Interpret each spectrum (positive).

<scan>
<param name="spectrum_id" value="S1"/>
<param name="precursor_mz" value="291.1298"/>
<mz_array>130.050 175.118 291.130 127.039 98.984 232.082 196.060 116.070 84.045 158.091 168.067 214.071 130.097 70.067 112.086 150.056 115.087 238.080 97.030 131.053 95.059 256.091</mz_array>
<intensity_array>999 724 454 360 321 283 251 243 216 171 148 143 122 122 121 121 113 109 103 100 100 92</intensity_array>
<ion>"C5H8NO3+" "C6H15N4O2+" "C10H19N4O6+ precursor" "C6H7O3+" "" "C9H14NO6+ (CH5N3 lost)" "C9H10NO4+ (CH9N3O2 lost)" "C5H10NO2+" "C4H6NO+" "" "" "C9H12NO5+ (CH7N3O lost)" "C5H12N3O+" "" "C5H10N3+" "C8H8NO2+" "C5H11N2O+" "" "" "" "" ""</ion>
</scan>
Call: Tentative composition C10H19N4O6+. Class: Carboxylic acids and derivatives. Estimated probability 0.65. RT = 0.3 min.
Structure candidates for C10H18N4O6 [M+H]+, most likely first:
  N=C(N)NCCCC(NC(=O)CC(O)C(=O)O)C(=O)O 0.34
  Argininosuccinic acid, N=C(NCCCC(N)C(=O)O)NC(CC(=O)O)C(=O)O 0.06
  NC(N)=NCCCC(NC(CC(=O)O)C(=O)O)C(=O)O 0.06
  N2-(3-Carboxy-2-hydroxy-1-oxopropyl)arginine, N=C(N)NCCCC(NC(=O)C(O)CC(=O)O)C(=O)O 0.06
  none of these 0.48

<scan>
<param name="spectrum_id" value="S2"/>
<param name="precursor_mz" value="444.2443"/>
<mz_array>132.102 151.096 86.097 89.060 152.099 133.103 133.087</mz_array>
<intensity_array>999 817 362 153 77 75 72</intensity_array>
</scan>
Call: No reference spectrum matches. Formula: undetermined. Fragments with one fitting formula: 133.087 C6H13O3+, 89.060 C4H9O2+, 86.097 C5H12N+. RT = 0.4 min

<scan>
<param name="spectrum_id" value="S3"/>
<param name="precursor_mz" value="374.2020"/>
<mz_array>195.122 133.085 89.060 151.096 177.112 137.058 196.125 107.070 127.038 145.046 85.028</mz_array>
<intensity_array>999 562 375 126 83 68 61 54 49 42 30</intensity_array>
<ion>"C8H19O5+" "C6H13O3+" "C4H9O2+" "C6H15O4+" "C8H17O4+" "" "" "C4H11O3+" "" "" ""</ion>
</scan>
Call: [M+NH4]+ of C14H28O10; a weak lead is OCCOCCOCCOCCOC1OC(CO)C(O)C(O)C1O or something close to it. Class: Organooxygen compounds. Estimated probability 0.68. RT = 0.6 min.
Structure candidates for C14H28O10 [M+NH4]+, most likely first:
  OCCOCCOCCOCCOC1OC(CO)C(O)C(O)C1O 0.68
  none of these 0.32

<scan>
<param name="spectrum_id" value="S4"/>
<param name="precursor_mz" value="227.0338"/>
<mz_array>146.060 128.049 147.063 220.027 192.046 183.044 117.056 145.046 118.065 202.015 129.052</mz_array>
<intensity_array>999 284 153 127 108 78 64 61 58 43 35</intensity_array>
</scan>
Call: Likely calcium adduct ion: CaC8H10N3ONa+. Estimated probability 0.55. RT = 0.8 min

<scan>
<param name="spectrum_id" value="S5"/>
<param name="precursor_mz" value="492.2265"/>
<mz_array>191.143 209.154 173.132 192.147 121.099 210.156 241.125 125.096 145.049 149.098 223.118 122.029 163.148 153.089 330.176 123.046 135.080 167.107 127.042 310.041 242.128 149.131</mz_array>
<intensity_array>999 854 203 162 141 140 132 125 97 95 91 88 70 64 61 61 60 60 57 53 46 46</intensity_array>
<ion>"C13H19O+" "C13H21O2+" "C13H17+" "" "" "" "C13H21O2S+" "C8H13O+" "C6H9O4+" "" "C9H19O6+" "" "C12H19+" "" "C12H28NO9+" "C4H11O2S+" "C9H11O+" "C10H15O2+" "" "" "" ""</ion>
</scan>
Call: Tentative composition C22H38NO9S+. Estimated probability 0.77. RT = 2.9 min

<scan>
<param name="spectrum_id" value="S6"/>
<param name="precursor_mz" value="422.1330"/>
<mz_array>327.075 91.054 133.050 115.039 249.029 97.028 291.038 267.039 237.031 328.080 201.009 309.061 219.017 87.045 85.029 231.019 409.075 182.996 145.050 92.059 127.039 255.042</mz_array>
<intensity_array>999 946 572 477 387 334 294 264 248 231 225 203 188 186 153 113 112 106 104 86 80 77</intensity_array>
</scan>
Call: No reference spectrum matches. Formula candidates: C20H19F3N3O4+ (94% of fragment height). Fragments with one fitting formula: 115.039 C5H7O3+, 91.054 C7H7+, 87.045 C4H7O2+, 85.029 C4H5O2+. RT = 3.0 min

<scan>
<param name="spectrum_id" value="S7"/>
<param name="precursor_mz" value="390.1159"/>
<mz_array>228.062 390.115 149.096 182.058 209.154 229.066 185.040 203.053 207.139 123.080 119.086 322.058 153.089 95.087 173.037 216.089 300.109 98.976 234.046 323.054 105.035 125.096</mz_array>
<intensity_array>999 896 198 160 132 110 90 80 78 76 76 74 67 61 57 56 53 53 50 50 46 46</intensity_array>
<ion>"C11H11NNaO3+" "C17H21NNaO8+ precursor" "C10H13O+" "C10H9NNaO+" "" "" "" "C6H12NaO6+" "C13H19O2+" "C8H11O+" "C9H11+" "" "C7H14NaO2+" "" "" "" "C13H18NO7+ (C4H3NaO lost)" "" "" "" "" "C8H13O+"</ion>
</scan>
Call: Ion C17H21NNaO8+, likely [M+Na]+ of C17H21NO8; structure open. Estimated probability 0.85. RT = 3.3 min.
Structure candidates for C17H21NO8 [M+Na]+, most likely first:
  O=C(O)C(Cc1c[nH]c2ccccc12)OC1OC(CO)C(O)C(O)C1O (in silico) 0.15
  none of these 0.85

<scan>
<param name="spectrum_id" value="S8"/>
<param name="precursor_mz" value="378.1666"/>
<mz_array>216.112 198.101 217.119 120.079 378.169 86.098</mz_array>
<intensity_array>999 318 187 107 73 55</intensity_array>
<ion>"C12H14N3O+" "C9H14N2O3+•" "" "" "C18H24N3O6+ precursor" ""</ion>
</scan>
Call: Tentative composition C18H24N3O6+. Estimated probability 0.53. RT = 3.8 min.
Structure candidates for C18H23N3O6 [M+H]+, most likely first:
  Cc1cc(COC2OC(CO)C(O)C(O)C2O)nc(Nc2ccccc2)n1 0.36
  Cc1nc(Nc2ccccc2)nc(C)c1OC1OC(CO)C(O)C(O)C1O 0.03
  none of these 0.61

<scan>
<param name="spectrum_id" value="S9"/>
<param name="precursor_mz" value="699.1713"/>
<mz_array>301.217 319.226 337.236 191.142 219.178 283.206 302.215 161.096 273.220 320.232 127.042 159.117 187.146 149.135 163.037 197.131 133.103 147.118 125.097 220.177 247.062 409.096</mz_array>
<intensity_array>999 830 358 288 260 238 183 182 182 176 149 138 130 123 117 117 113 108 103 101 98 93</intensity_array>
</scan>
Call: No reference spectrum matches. Formula: undetermined. Fragments with one fitting formula: 159.117 C12H15+, 147.118 C11H15+. RT = 4.0 min

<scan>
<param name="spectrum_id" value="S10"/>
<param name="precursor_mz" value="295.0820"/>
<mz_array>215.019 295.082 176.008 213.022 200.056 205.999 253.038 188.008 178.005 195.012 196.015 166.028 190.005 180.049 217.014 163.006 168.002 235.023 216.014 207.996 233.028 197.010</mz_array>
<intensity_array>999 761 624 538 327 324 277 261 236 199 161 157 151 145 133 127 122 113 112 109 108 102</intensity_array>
<ion>"" "C12H15ClF3N2O+ precursor" "" "" "" "C8H4ClF3N+ (C4H11NO lost)" "" "" "" "" "C7H6ClF3N+ (C5H9NO lost)" "C8H7ClN2+•" "" "" "" "C5H5ClFN2O+" "C5H5ClF2NO+" "C9H7ClF3N2+ (C3H8O lost)" "C10H7ClF2O+•" "" "C9H8ClF2N2O+ (C3H7F lost)" "C6H5ClF3N2+ (C6H10O lost)"</ion>
</scan>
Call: [M+H]+ of C12H14ClF3N2O; best candidate, uncertain: Triflumizole F, CCCOCC(N)=Nc1ccc(Cl)cc1C(F)(F)F. Class: Benzene and substituted derivatives. Estimated probability 0.67. RT = 4.3 min.
Structure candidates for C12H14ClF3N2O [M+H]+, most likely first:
  Triflumizole F, CCCOCC(N)=Nc1ccc(Cl)cc1C(F)(F)F 0.67
  CC(C)NCC(=O)Nc1ccc(Cl)cc1C(F)(F)F 0.05
  none of these 0.28

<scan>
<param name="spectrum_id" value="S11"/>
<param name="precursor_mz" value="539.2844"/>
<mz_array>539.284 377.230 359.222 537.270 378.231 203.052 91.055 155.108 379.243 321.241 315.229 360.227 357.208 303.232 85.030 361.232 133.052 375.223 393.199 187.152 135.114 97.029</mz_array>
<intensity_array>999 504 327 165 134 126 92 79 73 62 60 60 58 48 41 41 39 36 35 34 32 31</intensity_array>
<ion>"C26H44NaO10+ precursor" "C20H34NaO5+" "C20H32NaO4+" "" "" "C6H12NaO6+" "C7H7+" "" "C20H36NaO5+" "" "C19H32NaO2+" "" "" "" "" "" "" "" "" "" "" "C5H5O2+"</ion>
</scan>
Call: Tentative composition C26H44NaO10+. Estimated probability 0.54. RT = 4.5 min

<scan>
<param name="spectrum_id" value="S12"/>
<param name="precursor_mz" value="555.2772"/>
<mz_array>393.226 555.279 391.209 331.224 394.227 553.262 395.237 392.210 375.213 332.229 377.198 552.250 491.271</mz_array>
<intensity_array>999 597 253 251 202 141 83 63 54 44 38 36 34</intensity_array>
<ion>"C20H34NaO6+" "C26H44NaO11+ precursor" "C20H32NaO6+" "C19H32NaO3+" "" "" "" "" "C20H32NaO5+" "" "" "" ""</ion>
</scan>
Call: Tentative composition C26H44NaO11+. Estimated probability 0.62. RT = 4.7 min

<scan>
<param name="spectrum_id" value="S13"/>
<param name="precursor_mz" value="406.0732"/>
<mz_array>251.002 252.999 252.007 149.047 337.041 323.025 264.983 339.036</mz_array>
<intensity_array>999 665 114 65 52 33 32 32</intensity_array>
<ion>"C13H9Cl2O+" "" "" "C5H10ClN2O+" "C17H15Cl2O3+ from *CC1(c2ccc(Oc3ccc(Cl)cc3)cc2Cl)OCC(C)O1" "" "" ""</ion>
</scan>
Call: Likely Difenoconazole, CC1COC(Cn2cncn2)(c2ccc(Oc3ccc(Cl)cc3)cc2Cl)O1 (C19H17Cl2N3O3, [M+H]+). Class: Benzene and substituted derivatives. Estimated probability 0.89. RT = 6.9 min.
Structure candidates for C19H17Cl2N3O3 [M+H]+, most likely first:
  Difenoconazole, CC1COC(Cn2cncn2)(c2ccc(Oc3ccc(Cl)cc3)cc2Cl)O1 0.89
  none of these 0.11

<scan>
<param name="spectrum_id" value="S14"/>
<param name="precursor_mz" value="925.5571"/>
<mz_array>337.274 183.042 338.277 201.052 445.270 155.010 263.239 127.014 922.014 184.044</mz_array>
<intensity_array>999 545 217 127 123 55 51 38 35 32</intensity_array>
<ion>"C21H37O3+" "C5H12O5P+" "" "C5H14O6P+" "C23H42O6P+" "C3H8O5P+" "" "" "" ""</ion>
</scan>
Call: Tentative composition C46H87O14P2+. This ion alone may not settle the call. Estimated probability 0.52. RT = 7.6 min

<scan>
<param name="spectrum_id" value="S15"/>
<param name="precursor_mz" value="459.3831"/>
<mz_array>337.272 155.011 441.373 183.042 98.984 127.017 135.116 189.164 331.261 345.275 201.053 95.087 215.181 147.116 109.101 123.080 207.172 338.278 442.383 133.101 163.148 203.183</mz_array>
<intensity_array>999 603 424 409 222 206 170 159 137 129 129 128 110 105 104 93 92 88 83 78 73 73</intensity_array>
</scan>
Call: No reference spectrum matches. Formula: undetermined. Mass differences fit H2O to 441.373. Fragments with one fitting formula: 163.148 C12H19+, 135.116 C10H15+, 133.101 C10H13+, 109.101 C8H13+. RT = 7.6 min

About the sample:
Source given for the study: food metagenome
Mass spectrometer: maXis
Study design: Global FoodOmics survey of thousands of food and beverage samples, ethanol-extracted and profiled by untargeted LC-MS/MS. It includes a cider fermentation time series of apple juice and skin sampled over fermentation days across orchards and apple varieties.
This injection: material: food; method: C18 reverse phase, positive ESI, maXis Impact HD
Data set: GFOP - Food - Plate1-26;28
Tags: Food, Global FoodOmics, GFOP, Beverage
